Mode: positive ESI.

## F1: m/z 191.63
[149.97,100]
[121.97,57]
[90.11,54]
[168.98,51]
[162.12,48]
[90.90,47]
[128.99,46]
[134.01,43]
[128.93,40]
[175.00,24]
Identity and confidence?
Likely inorganic or metal-containing ion. (p = 0.65). Retention time: 1.3 min.

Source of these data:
Species: Homo sapiens
Mass spectrometer: maXis
Preparation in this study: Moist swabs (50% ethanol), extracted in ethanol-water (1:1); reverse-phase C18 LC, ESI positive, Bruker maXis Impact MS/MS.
Sample metadata: method: electrospray ionization (positive), C18 reverse phase, maXis Impact; extract: ethanol-water (1:1); material: skin swab; clinical group: healthy
Title: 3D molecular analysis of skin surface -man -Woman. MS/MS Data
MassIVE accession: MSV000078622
